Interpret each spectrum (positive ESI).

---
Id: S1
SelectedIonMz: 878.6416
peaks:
  133.087: 999
  177.114: 294  # C11H15NO+•
  221.140: 101  # C13H19NO2+•
  355.074: 109
  417.027: 78
  541.123: 98
  542.129: 155
  678.034: 88
  679.417: 342
  813.710: 79
Annotation: Ion formula probably C43H92NO16+. (p = 0.61). RT = 812 s

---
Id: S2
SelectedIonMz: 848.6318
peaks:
  89.060: 984  # C4H9O2+
  131.070: 58  # C6H11O3+
  133.086: 999
  175.096: 58  # C8H15O4+
  177.112: 193  # C8H17O4+
  221.137: 76  # C10H21O5+
  265.166: 69  # C12H25O6+
  635.387: 404  # C28H59O15+
  757.571: 57
  848.643: 299
Annotation: Ion formula probably C42H90NO15+. (p = 0.58). RT = 819 s.
Candidates for C42H86O15 [M+NH4]+, with the chance of each: CCCCCCCCCCCCCCOCCOCCOCCOCCOCCOCCOCCOCCOCCOCCOCCOCCOCCOCCO: 0.46 | other: 0.54

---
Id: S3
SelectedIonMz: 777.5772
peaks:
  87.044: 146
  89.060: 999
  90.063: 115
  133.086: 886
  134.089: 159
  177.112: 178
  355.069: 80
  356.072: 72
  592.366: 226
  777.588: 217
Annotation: Fragments with one fitting formula: 89.060 C4H9O2+, 87.044 C4H7O2+. Possible markers: 89.060 (polyethylene glycol unit). RT = 818 s

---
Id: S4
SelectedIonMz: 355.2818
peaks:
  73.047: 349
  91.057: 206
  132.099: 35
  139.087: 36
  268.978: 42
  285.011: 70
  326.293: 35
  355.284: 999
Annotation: Reads as siloxane background ion. (p = 0.95). RT = 715 s

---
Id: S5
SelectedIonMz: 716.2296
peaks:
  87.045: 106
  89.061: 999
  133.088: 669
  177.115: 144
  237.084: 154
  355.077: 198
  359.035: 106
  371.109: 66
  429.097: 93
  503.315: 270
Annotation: Reads as siloxane background ion. A better scan would help confirm this. (p = 0.93). RT = 806 s

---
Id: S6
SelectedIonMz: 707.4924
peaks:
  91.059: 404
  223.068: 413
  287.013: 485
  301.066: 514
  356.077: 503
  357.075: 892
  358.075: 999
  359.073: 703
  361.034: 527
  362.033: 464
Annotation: Ion formula probably C35H72NaO12+. This ion alone may not settle the call. RT = 715 s

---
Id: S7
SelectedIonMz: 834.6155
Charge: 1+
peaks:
  89.060: 999  # C4H9O2+
  131.070: 61  # C6H11O3+
  133.086: 930
  175.097: 64  # C8H15O4+
  177.113: 222  # C8H17O4+
  221.139: 70  # C10H21O5+
  299.064: 72
  355.072: 95  # C8H19O15+
  635.388: 311  # C28H59O15+
  834.623: 171  # C41H88NO15+ (precursor)
Annotation: C41H88NO15+; most likely C41H84O15 as [M+NH4]+. No structure assigned. Likely class: Organooxygen compounds. A better scan would help confirm this. (p = 0.75). RT = 816 s.
Candidates for C41H84O15 [M+NH4]+, with the chance of each: CCCCCCCCCCCCCOCCOCCOCCOCCOCCOCCOCCOCCOCCOCCOCCOCCOCCOCCO: 0.35 | CC(C)CCCCCCCCCCOCCOCCOCCOCCOCCOCCOCCOCCOCCOCCOCCOCCOCCOCCO: 0.03 | other: 0.62

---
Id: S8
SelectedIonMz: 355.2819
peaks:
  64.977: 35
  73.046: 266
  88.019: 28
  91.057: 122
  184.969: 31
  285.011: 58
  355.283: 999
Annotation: Reads as siloxane background ion. (p = 0.95). RT = 824 s

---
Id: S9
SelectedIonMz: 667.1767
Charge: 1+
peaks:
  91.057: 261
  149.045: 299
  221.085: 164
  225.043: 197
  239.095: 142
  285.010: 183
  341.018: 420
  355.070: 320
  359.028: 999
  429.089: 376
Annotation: Reads as siloxane background ion. (p = 0.95). RT = 726 s

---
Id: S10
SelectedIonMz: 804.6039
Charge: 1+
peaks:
  87.044: 183  # C4H7O2+
  89.060: 999  # C4H9O2+
  131.070: 59  # C6H11O3+
  133.086: 905
  175.097: 58  # C8H15O4+
  177.113: 240  # C8H17O4+
  221.139: 53  # C10H21O5+
  283.177: 50  # C12H27O7+
  591.362: 358  # C26H55O14+
  804.615: 220
Annotation: Ion formula probably C40H86NO14+. Likely class: Organooxygen compounds. (p = 0.50). RT = 808 s.
Candidates for C40H82O14 [M+NH4]+, with the chance of each: CCCCCCCCCCCCCCOCCOCCOCCOCCOCCOCCOCCOCCOCCOCCOCCOCCOCCO: 0.42 | other: 0.58

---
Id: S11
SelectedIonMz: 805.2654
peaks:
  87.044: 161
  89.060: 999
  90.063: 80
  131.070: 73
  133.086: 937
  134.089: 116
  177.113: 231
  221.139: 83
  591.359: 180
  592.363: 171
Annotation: Fragments with one fitting formula: 89.060 C4H9O2+, 87.044 C4H7O2+. Possible markers: 89.060 (polyethylene glycol unit). RT = 731 s

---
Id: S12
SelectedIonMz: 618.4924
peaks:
  87.044: 46  # C4H7O2+
  89.060: 320
  93.860: 39
  133.086: 191
  178.190: 41
  186.238: 49
  472.537: 42
  487.865: 43
  511.771: 43
  618.492: 999  # C32H69NNaO8+ (precursor)
Annotation: Ion formula probably C32H69NNaO8+. This ion alone may not settle the call. (p = 0.84). RT = 773 s

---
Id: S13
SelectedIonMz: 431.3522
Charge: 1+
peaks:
  71.085: 83  # C5H11+
  151.075: 239  # C9H11O2+
  165.055: 86  # C9H9O3+
  165.091: 87  # C10H13O2+
  167.070: 999  # C9H11O3+
  179.070: 79  # C10H11O3+
  189.091: 76  # C12H13O2+
  193.086: 149  # C11H13O3+
  207.102: 175  # C12H15O3+
  431.352: 105  # C28H47O3+ (precursor)
Annotation: C28H47O3+; most likely C28H46O3 as [M+H]+. No structure assigned. Likely class: Prenol lipids. (p = 0.75). RT = 830 s.
Candidates for C28H46O3 [M+H]+, with the chance of each: CC(=CCC1=C(O)C(C)=C(C)C(=O)C1=O)CCCC(C)CCCC(C)CCCC(C)C: 0.25 | CC1=C(C)C2=C(CCC(C)(CCCC(C)CCCC(C)CCCC(C)C)O2)C(=O)C1=O: 0.19 | 2-hexadecyl-2,7,8-trimethyl-3,4-dihydrochromene-5,6-dione, CCCCCCCCCCCCCCCCC1(C)CCC2=C(O1)C(C)=C(C)C(=O)C2=O: 0.03 | other: 0.53

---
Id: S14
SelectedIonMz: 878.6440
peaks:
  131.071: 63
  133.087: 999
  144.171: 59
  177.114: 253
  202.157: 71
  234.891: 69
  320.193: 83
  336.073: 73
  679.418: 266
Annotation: Fragments with one fitting formula: 131.071 C6H11O3+. RT = 773 s

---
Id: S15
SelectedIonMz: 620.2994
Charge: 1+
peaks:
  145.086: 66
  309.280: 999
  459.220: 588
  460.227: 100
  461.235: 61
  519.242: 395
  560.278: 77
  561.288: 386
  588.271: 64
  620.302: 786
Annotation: Fragments with one fitting formula: 145.086 C7H13O3+. RT = 715 s

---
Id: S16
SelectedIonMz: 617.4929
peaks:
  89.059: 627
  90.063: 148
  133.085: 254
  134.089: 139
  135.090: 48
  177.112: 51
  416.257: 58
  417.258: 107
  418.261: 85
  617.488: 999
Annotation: Fragments with one fitting formula: 89.059 C4H9O2+. Possible markers: 89.059 (polyethylene glycol unit). RT = 772 s

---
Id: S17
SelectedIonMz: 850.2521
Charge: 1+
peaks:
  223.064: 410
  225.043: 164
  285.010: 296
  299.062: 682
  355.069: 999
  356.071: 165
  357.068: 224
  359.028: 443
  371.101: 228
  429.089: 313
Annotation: Reads as siloxane background ion. (p = 0.95). RT = 731 s

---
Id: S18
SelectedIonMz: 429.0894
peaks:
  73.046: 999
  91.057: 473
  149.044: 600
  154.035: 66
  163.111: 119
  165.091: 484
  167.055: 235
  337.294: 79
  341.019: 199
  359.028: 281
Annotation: Reads as siloxane background ion. (p = 0.95). RT = 721 s

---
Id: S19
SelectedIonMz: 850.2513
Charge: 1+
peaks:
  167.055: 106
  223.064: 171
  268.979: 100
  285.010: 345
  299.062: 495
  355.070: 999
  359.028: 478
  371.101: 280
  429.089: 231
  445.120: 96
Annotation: Reads as siloxane background ion. (p = 0.95). RT = 790 s

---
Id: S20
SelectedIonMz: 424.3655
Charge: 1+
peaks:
  89.059: 999
  133.086: 604
  151.096: 61  # C6H15O4+
  177.112: 80
  195.122: 83  # C8H19O5+
  239.149: 610  # C10H23O6+
Annotation: [M+NH4]+ of C22H46O6; probably Laureth-5, CCCCCCCCCCCCOCCOCCOCCOCCOCCO or a near isomer. Likely class: Organooxygen compounds. (p = 0.78). RT = 788 s.
Candidates for C22H46O6 [M+NH4]+, with the chance of each: Laureth-5, CCCCCCCCCCCCOCCOCCOCCOCCOCCO: 0.24 | CCCCCCCCCCC(C)OCCOCCOCCOCCOCCO: 0.17 | CCCCCCCCCC(CC)OCCOCCOCCOCCOCCO: 0.09 | CCCCCCCC(CCCC)OCCOCCOCCOCCOCCO: 0.04 | other: 0.46

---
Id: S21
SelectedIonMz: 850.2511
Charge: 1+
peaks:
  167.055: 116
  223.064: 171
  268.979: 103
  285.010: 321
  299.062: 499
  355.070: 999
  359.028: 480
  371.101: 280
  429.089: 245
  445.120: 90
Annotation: Reads as siloxane background ion. (p = 0.95). RT = 815 s

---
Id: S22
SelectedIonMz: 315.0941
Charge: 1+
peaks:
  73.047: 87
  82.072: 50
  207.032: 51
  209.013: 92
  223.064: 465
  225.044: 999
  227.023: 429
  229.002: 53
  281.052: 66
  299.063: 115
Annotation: Reads as siloxane background ion. (p = 0.95). RT = 727 s

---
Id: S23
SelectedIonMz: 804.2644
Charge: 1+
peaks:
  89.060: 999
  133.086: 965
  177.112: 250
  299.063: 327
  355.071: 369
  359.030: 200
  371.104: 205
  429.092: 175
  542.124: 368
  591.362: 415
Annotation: Fragments with one fitting formula: 89.060 C4H9O2+. Possible markers: 89.060 (polyethylene glycol unit). RT = 765 s

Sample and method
Instrument: Orbitrap ID-X
Method: Orbitrap ID-X LC-MS/MS
Run type: blank
Study: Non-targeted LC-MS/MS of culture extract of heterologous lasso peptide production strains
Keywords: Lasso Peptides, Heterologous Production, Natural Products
